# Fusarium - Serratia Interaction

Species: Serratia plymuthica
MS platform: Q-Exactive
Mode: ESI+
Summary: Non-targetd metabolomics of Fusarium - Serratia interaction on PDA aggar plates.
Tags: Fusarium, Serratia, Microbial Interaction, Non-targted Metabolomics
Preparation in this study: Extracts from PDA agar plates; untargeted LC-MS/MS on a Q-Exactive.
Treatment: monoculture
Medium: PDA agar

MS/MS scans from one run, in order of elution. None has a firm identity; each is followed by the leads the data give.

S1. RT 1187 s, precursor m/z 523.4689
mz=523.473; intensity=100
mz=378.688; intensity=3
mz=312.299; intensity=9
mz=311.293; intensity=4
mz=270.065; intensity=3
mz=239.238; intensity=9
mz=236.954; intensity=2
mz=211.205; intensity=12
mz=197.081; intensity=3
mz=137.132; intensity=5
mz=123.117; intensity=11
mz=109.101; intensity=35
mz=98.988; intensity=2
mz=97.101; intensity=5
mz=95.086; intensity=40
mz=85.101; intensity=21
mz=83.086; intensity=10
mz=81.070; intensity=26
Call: Tentative composition C33H63O4+. Estimated probability 0.66.
Fragment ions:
m/z 523.473 precursor
m/z 239.238 C16H31O+
m/z 211.205 C14H27O+
m/z 137.132 C10H17+
m/z 123.117 C9H15+
m/z 109.101 C8H13+
m/z 97.101 C7H13+
m/z 95.086 C7H11+
m/z 85.101 C6H13+
m/z 83.086 C6H11+
m/z 81.070 C6H9+

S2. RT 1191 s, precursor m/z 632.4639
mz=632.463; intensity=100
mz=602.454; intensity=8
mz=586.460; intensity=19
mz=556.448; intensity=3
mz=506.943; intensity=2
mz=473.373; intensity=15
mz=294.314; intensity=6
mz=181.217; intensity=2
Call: Tentative composition C36H62N3O6+. Estimated probability 0.61.
Fragment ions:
m/z 632.463 precursor
m/z 602.454 C35H60N3O5+
m/z 586.460 C35H60N3O4+
m/z 556.448 C34H58N3O3+
m/z 473.373 C29H49N2O3+
m/z 294.314 C20H40N+

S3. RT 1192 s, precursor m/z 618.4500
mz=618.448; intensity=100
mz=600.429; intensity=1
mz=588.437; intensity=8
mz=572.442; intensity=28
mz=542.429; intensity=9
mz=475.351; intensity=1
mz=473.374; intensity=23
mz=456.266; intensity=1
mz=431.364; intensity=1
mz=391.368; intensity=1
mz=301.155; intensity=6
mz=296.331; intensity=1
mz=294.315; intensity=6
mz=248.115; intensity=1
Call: Ranked ion formulas (unconfirmed): C35H60N3O6+, score 0.14.

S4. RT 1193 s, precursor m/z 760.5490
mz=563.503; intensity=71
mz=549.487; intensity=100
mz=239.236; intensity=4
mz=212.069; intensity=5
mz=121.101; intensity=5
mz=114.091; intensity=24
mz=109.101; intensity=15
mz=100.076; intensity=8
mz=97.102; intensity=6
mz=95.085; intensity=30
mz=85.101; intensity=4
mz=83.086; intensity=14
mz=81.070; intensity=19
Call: Small ions: 109.101 C8H13+, 97.102 C7H13+, 95.085 C7H11+, 83.086 C6H11+, 81.070 C6H9+.

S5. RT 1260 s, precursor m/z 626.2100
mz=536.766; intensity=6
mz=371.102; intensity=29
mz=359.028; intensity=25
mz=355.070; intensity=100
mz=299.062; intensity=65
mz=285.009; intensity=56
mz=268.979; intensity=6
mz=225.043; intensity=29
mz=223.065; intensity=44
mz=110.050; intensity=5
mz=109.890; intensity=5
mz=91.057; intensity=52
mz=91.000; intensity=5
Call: Reads as siloxane background ion. Estimated probability 0.95.

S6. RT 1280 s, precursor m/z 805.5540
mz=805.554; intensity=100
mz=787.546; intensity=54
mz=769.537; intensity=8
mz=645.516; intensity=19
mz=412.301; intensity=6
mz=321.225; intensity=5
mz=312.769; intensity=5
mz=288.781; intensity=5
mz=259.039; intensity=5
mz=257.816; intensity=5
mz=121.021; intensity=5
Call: Tentatively the lipid PC 36:4 (C44H80NO8P, [M+Na]+). The selected precursor is its M+1 isotope peak. Estimated probability 0.50.

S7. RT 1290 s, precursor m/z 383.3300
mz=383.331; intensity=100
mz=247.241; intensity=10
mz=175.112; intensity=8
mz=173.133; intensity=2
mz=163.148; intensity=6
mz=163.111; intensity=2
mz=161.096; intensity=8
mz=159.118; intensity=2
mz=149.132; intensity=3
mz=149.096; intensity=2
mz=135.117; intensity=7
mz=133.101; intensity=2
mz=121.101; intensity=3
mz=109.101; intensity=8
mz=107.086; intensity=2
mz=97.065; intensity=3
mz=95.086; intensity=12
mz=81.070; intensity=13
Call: [M+H]+ of C27H42O; best candidate, uncertain: Cholest-4,6-Dien-3-One, CC(C)CCCC(C)C1CCC2C3C=CC4=CC(=O)CCC4(C)C3CCC12C. Likely class: Steroids and steroid derivatives. Estimated probability 0.57.
Candidates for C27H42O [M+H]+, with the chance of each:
Cholest-4,6-Dien-3-One, CC(C)CCCC(C)C1CCC2C3C=CC4=CC(=O)CCC4(C)C3CCC12C 0.57
3,5-cholestadien-7-one, CC(C)CCCC(C)C1CCC2C3C(=O)C=C4C=CCCC4(C)C3CCC12C 0.05
none of these 0.38
Fragment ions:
m/z 383.331 precursor
m/z 175.112 C12H15O+
m/z 173.133 C13H17+
m/z 163.148 C12H19+
m/z 163.111 C11H15O+
m/z 161.096 C11H13O+
m/z 159.118 C12H15+
m/z 149.132 C11H17+
m/z 149.096 C10H13O+
m/z 135.117 C10H15+
m/z 133.101 C10H13+
m/z 121.101 C9H13+
m/z 109.101 C8H13+
m/z 107.086 C8H11+
m/z 97.065 C6H9O+
m/z 95.086 C7H11+
m/z 81.070 C6H9+

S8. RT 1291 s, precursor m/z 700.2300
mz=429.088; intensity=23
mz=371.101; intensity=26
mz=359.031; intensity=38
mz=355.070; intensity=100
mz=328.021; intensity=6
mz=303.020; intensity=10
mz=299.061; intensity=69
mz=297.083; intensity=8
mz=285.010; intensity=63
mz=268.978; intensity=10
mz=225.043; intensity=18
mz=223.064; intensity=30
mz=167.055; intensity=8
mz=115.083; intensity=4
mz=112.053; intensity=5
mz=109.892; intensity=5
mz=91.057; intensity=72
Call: Reads as siloxane background ion. Estimated probability 0.95.

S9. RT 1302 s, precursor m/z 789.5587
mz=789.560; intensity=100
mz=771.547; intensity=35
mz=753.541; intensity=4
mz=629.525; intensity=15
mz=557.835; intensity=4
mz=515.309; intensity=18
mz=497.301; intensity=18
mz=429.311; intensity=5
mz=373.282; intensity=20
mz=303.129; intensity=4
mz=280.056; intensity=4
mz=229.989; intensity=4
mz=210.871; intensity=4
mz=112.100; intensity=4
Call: Losses from the precursor: H2O to 771.547, 2 H2O to 753.541.

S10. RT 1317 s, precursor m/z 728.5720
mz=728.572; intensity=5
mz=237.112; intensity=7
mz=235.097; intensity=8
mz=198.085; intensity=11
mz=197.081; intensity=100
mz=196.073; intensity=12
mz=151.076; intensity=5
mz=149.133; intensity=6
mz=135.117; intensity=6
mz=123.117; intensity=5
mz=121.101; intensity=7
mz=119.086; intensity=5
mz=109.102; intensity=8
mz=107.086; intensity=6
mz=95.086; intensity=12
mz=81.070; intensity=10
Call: Small ions: 151.076 C9H11O2+, 149.133 C11H17+, 135.117 C10H15+, 121.101 C9H13+, 119.086 C9H11+, 109.102 C8H13+, 107.086 C8H11+, 95.086 C7H11+, 81.070 C6H9+.

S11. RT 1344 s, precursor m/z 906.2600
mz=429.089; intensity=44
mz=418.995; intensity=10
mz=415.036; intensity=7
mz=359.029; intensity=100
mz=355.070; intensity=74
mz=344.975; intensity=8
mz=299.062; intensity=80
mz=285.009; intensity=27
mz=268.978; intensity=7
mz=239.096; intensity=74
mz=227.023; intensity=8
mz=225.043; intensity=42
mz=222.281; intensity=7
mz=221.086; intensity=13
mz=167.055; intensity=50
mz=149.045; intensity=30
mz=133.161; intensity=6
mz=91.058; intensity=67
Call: Reads as siloxane background ion. Estimated probability 0.95.
